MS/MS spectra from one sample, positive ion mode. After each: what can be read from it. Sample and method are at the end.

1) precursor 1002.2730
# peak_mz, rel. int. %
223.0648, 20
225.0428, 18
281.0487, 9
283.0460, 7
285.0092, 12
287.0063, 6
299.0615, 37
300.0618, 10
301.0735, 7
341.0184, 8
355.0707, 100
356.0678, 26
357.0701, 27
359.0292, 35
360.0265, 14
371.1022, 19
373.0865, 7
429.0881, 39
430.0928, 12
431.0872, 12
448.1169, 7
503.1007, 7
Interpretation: Likely siloxane background ion. Confidence 0.95. It comes off at 10.6 min.

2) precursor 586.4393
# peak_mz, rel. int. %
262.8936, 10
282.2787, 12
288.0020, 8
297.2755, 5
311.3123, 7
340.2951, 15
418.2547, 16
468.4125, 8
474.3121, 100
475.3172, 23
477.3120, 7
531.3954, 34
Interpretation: Ion C36H61NO3P+, likely [M+H]+ of C36H60NO3P; structure open. A better scan would help confirm this. Confidence 0.74. It comes off at 10.8 min.
Peak formulas, by exact mass: 531.3954: C33H56O3P+ | 474.3121: C28H45NO3P+

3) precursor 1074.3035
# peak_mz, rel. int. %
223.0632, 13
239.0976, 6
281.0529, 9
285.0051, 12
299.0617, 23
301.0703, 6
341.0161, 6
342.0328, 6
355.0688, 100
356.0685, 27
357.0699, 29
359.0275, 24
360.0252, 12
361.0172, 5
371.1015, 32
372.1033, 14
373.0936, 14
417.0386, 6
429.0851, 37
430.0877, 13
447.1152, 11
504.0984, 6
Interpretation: Likely siloxane background ion. Confidence 0.95. It comes off at 9.8 min.

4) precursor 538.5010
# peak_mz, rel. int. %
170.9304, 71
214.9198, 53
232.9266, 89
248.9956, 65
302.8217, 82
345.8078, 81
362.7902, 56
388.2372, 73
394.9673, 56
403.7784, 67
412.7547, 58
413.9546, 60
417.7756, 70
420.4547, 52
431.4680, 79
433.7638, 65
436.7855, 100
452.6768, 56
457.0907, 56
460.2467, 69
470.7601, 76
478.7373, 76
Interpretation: Likely inorganic or metal-containing ion. Confidence 0.65. It comes off at 12.3 min.

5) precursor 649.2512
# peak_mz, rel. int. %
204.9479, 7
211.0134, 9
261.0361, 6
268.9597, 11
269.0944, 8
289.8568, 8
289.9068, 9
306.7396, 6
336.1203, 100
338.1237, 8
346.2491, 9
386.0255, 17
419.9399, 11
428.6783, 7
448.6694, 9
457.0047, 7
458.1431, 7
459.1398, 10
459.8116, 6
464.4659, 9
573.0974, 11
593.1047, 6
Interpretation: Best ion formula, uncertain: C36H38N2NaO8+. Another ion of the same compound would help confirm this. Confidence 0.60. It comes off at 5.6 min.
Peak formulas, by exact mass: 459.1398: C25H24NaO7+ | 336.1203: C18H19NNaO4+ | 269.0944: C18H14NaO+

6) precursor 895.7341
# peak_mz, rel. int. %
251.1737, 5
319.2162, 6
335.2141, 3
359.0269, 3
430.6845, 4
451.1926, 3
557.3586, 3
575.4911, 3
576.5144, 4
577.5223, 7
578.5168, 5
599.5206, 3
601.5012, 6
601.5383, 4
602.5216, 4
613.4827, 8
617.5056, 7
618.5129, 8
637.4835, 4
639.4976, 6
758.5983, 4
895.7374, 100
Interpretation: Best ion formula, uncertain: C55H100NaO7+. Another ion of the same compound would help confirm this. It comes off at 9.4 min.

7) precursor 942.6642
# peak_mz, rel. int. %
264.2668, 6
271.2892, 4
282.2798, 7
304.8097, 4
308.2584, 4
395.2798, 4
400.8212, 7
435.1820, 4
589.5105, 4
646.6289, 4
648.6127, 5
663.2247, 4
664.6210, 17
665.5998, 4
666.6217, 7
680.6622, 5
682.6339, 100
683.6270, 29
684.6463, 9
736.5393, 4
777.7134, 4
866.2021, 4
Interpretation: A weak lead: PI-Cer 42:0;O5, C48H96NO14P, [M+H]+. Confidence 0.57. It comes off at 12.2 min.
Peak formulas, by exact mass: 684.6463: C42H86NO5+ | 682.6339: C42H84NO5+ | 665.5998: C42H82O3P+ | 664.6210: C42H82NO4+ | 282.2798: C18H36NO+

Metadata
Mass spectrometer: maXis
Run type: blank
Method: C18 reversed phase, ESI, maXis Q-TOF
Title: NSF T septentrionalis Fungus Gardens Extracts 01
